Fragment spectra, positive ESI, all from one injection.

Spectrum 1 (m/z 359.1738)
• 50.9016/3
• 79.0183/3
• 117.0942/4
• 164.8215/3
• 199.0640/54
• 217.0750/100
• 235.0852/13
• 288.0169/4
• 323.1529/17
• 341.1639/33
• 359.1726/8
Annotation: Precursor loses H2O to 341.1639, 2 H2O to 323.1529. Candidate ion formulas, none certain: C14H33O6P2+, score 0.37. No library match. tR 0.8 min.

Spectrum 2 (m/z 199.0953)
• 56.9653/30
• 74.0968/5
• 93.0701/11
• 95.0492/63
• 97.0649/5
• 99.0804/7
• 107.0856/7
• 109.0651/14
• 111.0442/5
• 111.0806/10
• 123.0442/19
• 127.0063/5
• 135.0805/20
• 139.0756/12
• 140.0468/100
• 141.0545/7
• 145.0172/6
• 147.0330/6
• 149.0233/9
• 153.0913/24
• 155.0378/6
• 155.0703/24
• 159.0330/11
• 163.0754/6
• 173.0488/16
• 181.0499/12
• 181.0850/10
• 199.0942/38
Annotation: Precursor loses CH2O2 + H2O to 135.0805. Low-mass fragments fit 155.0703 C8H11O3+, 153.0913 C9H13O2+, 141.0545 C7H9O3+, 139.0756 C8H11O2+, 135.0805 C9H11O+, 123.0442 C7H7O2+, 111.0806 C7H11O+, 109.0651 C7H9O+, 107.0856 C8H11+, 99.0804 C6H11O+, 95.0492 C6H7O+, 93.0701 C7H9+. No formula scored well. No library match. tR 0.8 min.

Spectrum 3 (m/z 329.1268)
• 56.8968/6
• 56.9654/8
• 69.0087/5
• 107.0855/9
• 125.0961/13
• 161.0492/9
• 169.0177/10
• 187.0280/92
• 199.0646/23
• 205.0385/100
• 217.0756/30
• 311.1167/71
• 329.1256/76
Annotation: Precursor loses H2O to 311.1167. Low-mass fragments fit 125.0961 C8H13O+, 107.0855 C8H11+, 69.0087 C2HN2O+. Candidate ion formulas, none certain: C13H21N4O4S+, score 0.37. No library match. tR 0.7 min.

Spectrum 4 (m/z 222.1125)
• 58.0296/3
• 58.0657/4
• 70.0654/4 "C4H8N+"
• 73.0526/19
• 76.9224/3
• 91.0544/4
• 108.0446/8 "C6H6NO+"
• 117.0697/9 "C9H9+"
• 120.0808/30 "C8H10N+"
• 121.0641/3
• 126.0551/8 "C6H8NO2+ (C6H8O lost)"
• 133.0107/5
• 134.0967/4
• 144.0808/100 "C10H10N+ (C2H6O3 lost)"
• 158.0965/5 "C11H12N+ (CH2O2 + H2O lost)"
• 161.0054/9
• 162.0911/8 "C10H12NO+ (C2H4O2 lost)"
• 176.1072/68 "C11H14NO+ (CH2O2 lost)"
• 181.0716/5
• 194.1181/4 "C11H16NO2+ (CO lost)"
• 199.0632/5
• 204.0634/40
• 217.0748/6
• 222.1124/73 "C12H16NO3+ precursor"
Annotation: C12H16NO3+; most likely C12H15NO3 as [M+H]+. No structure assigned. tR 0.7 min.
Possible structures for C12H15NO3 [M+H]+ (probability): 0.11 2-(2-oxopropylamino)-3-phenylpropanoic acid, CC(=O)CNC(Cc1ccccc1)C(=O)O; 0.89 something else

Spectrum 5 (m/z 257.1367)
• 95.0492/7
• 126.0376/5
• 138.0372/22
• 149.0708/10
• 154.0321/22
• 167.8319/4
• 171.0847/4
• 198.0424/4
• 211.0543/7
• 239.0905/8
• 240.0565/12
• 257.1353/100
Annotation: Ion formula probably C11H22NaO5+. This scan alone may not settle the call. tR 0.7 min.

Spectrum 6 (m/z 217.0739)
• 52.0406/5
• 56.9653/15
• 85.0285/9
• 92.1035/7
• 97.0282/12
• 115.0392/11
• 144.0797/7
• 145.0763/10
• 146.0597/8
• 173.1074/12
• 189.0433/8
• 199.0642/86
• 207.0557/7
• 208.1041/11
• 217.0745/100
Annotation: Precursor loses H2O to 199.0642. Low-mass fragments fit 145.0763 C9H9N2+, 97.0282 C5H5O2+, 85.0285 C4H5O2+. Candidate ion formulas, none certain: C9H14ClN2O2+, score 0.10. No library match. tR 0.8 min.

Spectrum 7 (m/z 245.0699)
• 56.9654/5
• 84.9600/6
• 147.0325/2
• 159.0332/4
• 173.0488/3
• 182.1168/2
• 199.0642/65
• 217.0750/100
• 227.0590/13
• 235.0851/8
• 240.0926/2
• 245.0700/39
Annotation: Likely metal adduct ion. tR 0.7 min.

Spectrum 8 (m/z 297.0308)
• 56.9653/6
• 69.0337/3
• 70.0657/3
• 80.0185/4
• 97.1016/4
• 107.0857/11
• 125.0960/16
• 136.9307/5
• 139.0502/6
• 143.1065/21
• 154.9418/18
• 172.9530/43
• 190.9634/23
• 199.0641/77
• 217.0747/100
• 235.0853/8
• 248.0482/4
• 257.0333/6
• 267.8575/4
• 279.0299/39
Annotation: Precursor loses SO3 to 217.0747. Low-mass fragments fit 139.0502 C6H7N2O2+. No formula scored well. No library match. tR 0.7 min.

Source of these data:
Species: Homo sapiens
Mass spectrometer: Q Exactive
Preparation in this study: Dry swabs extracted with ethanol-water or methanol-water, with sulfa drug internal standards; reverse-phase C18 LC-MS on Q Exactive, positive electrospray.
Method: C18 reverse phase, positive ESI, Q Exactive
Clinical group: Staphylococcus aureus device infection
Treatment: bacteriophage therapy with antibiotics
Extract: ethanol-water (1:1)
Time: day 6
Material: skin swab
Project: Bacteriophage
